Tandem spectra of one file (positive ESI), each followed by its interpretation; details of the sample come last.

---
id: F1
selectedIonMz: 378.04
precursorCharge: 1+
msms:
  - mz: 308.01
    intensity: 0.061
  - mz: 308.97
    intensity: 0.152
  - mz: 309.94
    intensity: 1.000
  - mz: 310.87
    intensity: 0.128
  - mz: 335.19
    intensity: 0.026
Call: Best ion formula, uncertain: C15H17Cl3N3O2+. The selected precursor is its M+2 isotope peak. Observed at 35.7 min. Energy setting: 35.

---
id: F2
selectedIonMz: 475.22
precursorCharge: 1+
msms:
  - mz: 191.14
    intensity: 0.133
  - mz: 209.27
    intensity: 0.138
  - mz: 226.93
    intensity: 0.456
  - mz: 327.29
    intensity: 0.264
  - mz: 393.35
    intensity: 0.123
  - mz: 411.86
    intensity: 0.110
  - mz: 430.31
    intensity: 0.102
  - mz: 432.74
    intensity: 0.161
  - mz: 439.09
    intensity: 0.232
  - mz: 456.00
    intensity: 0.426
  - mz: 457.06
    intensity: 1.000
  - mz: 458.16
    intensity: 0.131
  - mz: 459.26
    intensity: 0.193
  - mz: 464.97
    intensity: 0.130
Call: Best ion formula, uncertain: C22H35O11+. This spectrum alone may not be enough to confirm it. Observed at 35.8 min. Energy setting: 35.

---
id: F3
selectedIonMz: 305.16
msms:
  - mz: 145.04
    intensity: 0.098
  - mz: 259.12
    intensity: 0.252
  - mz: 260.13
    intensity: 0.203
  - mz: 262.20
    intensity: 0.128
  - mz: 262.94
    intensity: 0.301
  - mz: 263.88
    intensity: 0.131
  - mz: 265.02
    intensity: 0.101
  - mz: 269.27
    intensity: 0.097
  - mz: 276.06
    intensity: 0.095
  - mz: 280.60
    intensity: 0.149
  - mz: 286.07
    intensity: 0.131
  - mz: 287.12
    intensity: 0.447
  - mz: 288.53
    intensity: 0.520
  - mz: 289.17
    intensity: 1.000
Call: Best ion formula, uncertain: C12H26NaO7+. This spectrum alone may not be enough to confirm it. Observed at 37.0 min. Energy setting: 35.

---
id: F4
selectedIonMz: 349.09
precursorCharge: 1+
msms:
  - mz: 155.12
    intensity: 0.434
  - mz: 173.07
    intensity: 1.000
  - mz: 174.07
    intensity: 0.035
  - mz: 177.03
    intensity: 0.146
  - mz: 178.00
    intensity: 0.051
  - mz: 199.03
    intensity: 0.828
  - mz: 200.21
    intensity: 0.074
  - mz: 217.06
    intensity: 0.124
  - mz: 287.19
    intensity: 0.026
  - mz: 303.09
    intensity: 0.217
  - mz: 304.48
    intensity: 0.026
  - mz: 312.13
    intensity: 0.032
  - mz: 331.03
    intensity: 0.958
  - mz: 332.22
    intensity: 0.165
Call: Best ion formula, uncertain: C17H17O8+. This spectrum alone may not be enough to confirm it. Observed at 37.6 min. Energy setting: 35.

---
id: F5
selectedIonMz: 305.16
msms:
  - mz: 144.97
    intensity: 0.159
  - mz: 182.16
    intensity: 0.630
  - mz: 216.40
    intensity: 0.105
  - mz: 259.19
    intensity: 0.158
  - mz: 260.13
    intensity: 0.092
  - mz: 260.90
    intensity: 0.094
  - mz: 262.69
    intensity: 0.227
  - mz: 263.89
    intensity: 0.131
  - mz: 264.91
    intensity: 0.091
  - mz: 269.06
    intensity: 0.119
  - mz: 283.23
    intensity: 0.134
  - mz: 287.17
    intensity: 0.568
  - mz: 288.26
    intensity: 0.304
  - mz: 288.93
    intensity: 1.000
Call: Best ion formula, uncertain: C12H26NaO7+. This spectrum alone may not be enough to confirm it. Observed at 38.1 min. Energy setting: 35.

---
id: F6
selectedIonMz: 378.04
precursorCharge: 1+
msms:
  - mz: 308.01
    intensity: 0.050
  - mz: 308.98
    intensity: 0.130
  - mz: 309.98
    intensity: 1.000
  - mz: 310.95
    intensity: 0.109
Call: Best ion formula, uncertain: C15H17Cl3N3O2+. The selected precursor is its M+2 isotope peak. Observed at 38.3 min. Energy setting: 35.

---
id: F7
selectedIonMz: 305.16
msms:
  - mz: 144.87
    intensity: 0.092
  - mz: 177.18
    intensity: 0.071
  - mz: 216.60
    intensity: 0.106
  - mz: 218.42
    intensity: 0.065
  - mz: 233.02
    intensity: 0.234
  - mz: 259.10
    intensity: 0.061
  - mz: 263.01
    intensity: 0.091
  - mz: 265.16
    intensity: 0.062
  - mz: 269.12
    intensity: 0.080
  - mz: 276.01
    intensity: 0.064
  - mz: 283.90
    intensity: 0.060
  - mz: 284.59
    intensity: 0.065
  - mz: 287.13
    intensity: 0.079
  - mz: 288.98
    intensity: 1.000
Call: Best ion formula, uncertain: C12H26NaO7+. This spectrum alone may not be enough to confirm it. The spectrum may be mixed. Observed at 40.2 min. Energy setting: 35.

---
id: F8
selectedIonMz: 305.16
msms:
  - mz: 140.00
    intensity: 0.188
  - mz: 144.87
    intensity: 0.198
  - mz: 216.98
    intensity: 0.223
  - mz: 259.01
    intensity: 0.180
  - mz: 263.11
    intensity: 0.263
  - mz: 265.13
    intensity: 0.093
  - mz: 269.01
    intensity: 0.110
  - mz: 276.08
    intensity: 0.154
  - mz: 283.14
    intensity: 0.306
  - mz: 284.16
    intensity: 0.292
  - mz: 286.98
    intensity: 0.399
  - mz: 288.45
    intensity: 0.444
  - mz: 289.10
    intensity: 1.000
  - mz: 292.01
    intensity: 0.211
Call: Best ion formula, uncertain: C12H26NaO7+. This spectrum alone may not be enough to confirm it. The spectrum may be mixed. Observed at 40.7 min. Energy setting: 35.

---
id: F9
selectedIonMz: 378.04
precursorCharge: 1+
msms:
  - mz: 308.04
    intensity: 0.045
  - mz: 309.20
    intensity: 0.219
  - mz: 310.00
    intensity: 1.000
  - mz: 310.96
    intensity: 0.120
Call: Best ion formula, uncertain: C15H17Cl3N3O2+. The selected precursor is its M+2 isotope peak. Observed at 40.9 min. Energy setting: 35.

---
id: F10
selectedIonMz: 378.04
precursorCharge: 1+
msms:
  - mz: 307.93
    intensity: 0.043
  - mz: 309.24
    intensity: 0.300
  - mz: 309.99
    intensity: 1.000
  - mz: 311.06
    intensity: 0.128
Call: Best ion formula, uncertain: C15H17Cl3N3O2+. The selected precursor is its M+2 isotope peak. Observed at 41.7 min. Energy setting: 35.

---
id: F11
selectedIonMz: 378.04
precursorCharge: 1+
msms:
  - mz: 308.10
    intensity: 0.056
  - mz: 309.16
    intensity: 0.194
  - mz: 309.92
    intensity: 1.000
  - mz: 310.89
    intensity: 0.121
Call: Best ion formula, uncertain: C15H17Cl3N3O2+. The selected precursor is its M+2 isotope peak. Observed at 42.3 min. Energy setting: 35.

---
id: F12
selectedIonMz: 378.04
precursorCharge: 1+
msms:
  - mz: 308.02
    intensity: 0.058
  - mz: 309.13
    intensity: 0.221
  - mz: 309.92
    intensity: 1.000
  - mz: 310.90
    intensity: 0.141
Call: Best ion formula, uncertain: C15H17Cl3N3O2+. The selected precursor is its M+2 isotope peak. Observed at 43.0 min. Energy setting: 35.

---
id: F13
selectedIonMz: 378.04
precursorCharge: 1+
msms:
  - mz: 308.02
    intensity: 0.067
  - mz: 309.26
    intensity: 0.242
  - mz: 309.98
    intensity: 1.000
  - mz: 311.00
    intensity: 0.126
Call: Best ion formula, uncertain: C15H17Cl3N3O2+. The selected precursor is its M+2 isotope peak. Observed at 43.7 min. Energy setting: 35.

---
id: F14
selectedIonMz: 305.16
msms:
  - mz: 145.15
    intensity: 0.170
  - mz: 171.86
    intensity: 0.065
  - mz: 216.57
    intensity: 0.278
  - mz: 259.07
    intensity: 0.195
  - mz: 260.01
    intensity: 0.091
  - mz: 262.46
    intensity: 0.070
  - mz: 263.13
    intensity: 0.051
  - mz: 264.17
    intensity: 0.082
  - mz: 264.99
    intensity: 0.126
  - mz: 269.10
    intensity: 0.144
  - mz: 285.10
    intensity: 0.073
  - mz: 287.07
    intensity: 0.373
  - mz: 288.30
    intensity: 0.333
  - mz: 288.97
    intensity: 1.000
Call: Best ion formula, uncertain: C12H26NaO7+. This spectrum alone may not be enough to confirm it. The spectrum may be mixed. Observed at 43.9 min. Energy setting: 35.

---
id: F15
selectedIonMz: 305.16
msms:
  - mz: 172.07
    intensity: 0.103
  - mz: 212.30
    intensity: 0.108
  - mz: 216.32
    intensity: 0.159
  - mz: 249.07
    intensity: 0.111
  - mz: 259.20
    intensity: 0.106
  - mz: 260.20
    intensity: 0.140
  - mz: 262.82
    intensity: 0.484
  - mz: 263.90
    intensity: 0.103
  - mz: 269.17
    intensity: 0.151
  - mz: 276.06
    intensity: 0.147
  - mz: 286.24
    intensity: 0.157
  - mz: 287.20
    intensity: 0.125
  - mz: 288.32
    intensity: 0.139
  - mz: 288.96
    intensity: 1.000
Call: Best ion formula, uncertain: C12H26NaO7+. This spectrum alone may not be enough to confirm it. The spectrum may be mixed. Observed at 44.5 min. Energy setting: 35.

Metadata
Study organism: Lotus japonicus
Mass spectrometer: LTQ-FT (Thermo Fisher Scientific)
Sample: tissue: leaf; organism: Lotus japonicus; ecotype: MG-20
Study: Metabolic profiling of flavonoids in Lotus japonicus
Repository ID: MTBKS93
